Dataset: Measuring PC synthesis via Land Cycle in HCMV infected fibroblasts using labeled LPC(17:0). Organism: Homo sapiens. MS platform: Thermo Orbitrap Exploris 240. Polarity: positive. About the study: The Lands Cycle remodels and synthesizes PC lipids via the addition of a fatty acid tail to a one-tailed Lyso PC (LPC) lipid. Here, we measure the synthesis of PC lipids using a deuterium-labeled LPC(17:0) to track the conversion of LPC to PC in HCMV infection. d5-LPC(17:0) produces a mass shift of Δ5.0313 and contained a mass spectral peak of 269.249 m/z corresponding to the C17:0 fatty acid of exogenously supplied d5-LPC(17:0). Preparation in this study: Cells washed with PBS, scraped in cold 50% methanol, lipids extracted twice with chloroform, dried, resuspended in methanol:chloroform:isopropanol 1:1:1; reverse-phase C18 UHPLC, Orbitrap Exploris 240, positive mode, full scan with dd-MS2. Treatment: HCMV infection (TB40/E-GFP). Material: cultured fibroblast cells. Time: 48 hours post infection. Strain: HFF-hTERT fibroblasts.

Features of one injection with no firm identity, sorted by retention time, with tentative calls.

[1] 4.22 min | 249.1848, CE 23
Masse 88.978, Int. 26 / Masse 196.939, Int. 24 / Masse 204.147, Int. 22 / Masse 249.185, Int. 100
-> Ion formula probably C16H25O2+. May be an in-source fragment.

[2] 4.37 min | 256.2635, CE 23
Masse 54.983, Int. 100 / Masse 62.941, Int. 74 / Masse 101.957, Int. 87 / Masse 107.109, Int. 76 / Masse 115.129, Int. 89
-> Ion formula probably C16H34NO+. This ion alone may not settle the call. Much of the strong signal is not assigned to this ion.

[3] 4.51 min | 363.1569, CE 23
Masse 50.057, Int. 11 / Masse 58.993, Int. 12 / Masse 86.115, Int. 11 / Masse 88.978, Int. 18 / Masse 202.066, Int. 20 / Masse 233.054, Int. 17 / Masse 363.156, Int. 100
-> Ion formula probably C21H24NaO4+. This ion alone may not settle the call.

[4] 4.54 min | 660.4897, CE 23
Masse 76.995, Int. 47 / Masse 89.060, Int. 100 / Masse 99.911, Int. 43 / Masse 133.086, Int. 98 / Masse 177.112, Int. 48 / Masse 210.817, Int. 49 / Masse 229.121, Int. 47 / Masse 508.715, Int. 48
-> Ion formula probably C32H70NO12+.
Chance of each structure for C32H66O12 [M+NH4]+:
- CCCCCCCCCCOCCOCCOCCOCCOCCOCCOCCOCCOCCOCCOCCO (0.30)
- none of these (0.70)
Peaks:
- 89.060: C4H9O2+
- 133.086: C6H13O3+
- 177.112: C8H17O4+
- 229.121: C15H17O2+

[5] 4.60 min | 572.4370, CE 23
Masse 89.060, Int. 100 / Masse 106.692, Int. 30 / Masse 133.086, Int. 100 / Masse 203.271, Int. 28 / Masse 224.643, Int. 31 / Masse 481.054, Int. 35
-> Ion formula probably C28H62NO10+.
Chance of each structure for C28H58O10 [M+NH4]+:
- CCCCCCCCCCOCCOCCOCCOCCOCCOCCOCCOCCOCCO (0.26)
- none of these (0.74)
Peaks:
- 89.060: C4H9O2+
- 133.086: C6H13O3+

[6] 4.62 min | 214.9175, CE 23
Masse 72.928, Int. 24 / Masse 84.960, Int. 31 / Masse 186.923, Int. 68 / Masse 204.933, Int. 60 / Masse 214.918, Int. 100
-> Likely inorganic or metal-containing ion.

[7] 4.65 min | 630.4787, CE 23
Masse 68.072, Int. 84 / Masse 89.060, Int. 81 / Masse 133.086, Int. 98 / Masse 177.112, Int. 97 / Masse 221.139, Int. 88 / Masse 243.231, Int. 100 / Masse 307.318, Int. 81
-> Ion formula probably C31H68NO11+.
Chance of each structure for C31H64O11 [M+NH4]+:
- CCCCCCCCCCCOCCOCCOCCOCCOCCOCCOCCOCCOCCOCCO (0.12)
- none of these (0.88)
Peaks:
- 89.060: C4H9O2+
- 133.086: C6H13O3+
- 177.112: C8H17O4+
- 221.139: C10H21O5+

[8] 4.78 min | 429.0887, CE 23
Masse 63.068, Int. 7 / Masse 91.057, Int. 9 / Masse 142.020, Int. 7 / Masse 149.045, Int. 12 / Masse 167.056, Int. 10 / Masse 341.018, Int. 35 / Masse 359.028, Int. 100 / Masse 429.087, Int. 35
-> Likely siloxane background ion.

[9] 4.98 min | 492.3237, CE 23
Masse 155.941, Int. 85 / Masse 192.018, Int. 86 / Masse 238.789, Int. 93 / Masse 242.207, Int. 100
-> Ion formula probably C28H47NO4P+. This ion alone may not settle the call. Much of the strong signal is not assigned to this ion. The spectrum may be mixed.

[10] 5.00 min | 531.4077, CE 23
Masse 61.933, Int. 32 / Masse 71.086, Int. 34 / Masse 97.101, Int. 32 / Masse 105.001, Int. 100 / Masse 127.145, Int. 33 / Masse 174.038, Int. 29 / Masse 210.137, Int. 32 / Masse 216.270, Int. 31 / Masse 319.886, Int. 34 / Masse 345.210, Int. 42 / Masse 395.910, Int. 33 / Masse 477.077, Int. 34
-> Ion formula probably C30H59O5S+. This spectrum alone may not be enough to confirm it. The spectrum may be mixed.

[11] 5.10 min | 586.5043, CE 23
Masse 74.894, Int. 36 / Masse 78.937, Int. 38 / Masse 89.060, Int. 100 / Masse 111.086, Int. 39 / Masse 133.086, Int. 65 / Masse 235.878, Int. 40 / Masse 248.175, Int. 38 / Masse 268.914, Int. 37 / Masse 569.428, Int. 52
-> Composition C34H68NO6+; not identified further. A better scan would help confirm this. Much of the strong signal is not assigned to this ion.

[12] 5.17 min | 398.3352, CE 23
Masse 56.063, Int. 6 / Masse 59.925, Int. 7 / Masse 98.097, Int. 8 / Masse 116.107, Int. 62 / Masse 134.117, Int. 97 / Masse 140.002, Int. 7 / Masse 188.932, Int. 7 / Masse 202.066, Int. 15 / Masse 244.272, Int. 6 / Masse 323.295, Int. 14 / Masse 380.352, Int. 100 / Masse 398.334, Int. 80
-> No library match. No confident formula. The spectrum may be mixed.

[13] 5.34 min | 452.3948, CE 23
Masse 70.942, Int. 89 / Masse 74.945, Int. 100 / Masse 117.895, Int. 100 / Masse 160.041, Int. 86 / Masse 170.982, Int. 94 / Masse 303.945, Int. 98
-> Ion formula probably C24H54NO6+. A better scan would help confirm this. Much of the strong signal is not assigned to this ion.

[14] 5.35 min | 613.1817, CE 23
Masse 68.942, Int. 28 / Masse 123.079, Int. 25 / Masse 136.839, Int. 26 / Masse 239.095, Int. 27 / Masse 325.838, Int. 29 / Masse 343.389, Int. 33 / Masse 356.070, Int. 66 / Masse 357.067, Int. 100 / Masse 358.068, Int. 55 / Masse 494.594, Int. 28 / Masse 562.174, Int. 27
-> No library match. No confident formula.

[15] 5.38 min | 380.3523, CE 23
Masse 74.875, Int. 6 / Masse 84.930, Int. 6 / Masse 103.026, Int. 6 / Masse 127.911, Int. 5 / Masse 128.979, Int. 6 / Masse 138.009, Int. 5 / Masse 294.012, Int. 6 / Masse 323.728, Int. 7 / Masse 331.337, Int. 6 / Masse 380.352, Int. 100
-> Ion formula probably C24H46NO2+. This ion alone may not settle the call.

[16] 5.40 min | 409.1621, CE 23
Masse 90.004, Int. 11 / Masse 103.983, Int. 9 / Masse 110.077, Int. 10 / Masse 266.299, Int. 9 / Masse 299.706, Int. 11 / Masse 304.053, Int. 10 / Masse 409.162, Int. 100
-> Ion formula probably C22H26NaO6+. This ion alone may not settle the call.

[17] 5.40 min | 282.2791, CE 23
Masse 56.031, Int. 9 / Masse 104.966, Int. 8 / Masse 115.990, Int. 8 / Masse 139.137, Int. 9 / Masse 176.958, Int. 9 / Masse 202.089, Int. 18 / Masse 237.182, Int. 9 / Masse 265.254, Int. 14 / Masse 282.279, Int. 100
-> Composition C18H36NO+; not identified further. A better scan would help confirm this.

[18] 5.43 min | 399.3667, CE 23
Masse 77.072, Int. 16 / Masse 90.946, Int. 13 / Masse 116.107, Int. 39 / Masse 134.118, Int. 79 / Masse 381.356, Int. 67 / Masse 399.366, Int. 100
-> Tentatively the lipid FA 18:1 amide of diisopropanolamine (C24H47NO3, [M+H]+). The selected precursor is its M+1 isotope peak. The spectrum may be mixed.

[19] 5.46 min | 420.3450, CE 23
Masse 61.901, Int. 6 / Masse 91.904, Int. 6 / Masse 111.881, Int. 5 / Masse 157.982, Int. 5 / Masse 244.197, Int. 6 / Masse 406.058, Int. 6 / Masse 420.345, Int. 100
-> Composition C24H47NNaO3+; not identified further. This ion alone may not settle the call.

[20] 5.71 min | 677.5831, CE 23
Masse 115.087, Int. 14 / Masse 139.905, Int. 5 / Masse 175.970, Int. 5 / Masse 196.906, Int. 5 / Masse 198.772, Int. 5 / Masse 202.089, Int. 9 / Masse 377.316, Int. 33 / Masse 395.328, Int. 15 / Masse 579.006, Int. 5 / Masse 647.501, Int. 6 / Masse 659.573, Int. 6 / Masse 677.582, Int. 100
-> Ion formula probably C41H77N2O5+. A better scan would help confirm this.

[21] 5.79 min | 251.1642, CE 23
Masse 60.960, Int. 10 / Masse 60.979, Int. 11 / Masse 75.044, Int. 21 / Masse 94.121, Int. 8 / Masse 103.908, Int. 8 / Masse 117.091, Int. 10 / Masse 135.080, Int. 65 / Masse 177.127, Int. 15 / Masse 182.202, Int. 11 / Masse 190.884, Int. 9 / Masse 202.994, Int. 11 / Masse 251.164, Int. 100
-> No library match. Candidate ion formulas, none certain: C15H23O3+, score 0.34.

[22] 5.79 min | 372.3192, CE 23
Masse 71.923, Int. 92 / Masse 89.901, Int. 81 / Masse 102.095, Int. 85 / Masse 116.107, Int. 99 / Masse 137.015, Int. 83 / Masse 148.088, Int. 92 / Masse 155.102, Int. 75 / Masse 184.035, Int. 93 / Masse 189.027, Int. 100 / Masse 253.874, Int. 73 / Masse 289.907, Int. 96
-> Ion formula probably C22H43O4+. The selected precursor is its M+1 isotope peak.

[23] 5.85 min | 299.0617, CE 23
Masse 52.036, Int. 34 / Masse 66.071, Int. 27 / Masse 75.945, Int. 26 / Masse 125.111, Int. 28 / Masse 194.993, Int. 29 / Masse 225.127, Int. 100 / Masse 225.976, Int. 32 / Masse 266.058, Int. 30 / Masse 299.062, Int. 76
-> Ion formula probably C9H15O11+. May be an in-source fragment.

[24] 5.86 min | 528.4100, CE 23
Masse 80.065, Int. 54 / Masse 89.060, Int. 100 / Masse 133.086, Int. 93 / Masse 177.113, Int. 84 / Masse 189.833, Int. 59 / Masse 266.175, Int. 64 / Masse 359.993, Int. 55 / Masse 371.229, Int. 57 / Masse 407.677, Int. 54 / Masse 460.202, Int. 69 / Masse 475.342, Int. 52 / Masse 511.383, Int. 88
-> Ion formula probably C26H58NO9+.
Peaks:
- 89.060: C4H9O2+
- 133.086: C6H13O3+
- 177.113: C8H17O4+
- 266.175: C15H24NO3+
- 511.383: C26H55O9+ (loss of NH3)

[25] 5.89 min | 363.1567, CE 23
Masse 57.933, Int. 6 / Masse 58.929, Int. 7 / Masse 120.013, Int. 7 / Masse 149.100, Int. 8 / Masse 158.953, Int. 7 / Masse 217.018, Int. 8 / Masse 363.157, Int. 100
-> Ion formula probably C21H24NaO4+. This ion alone may not settle the call.
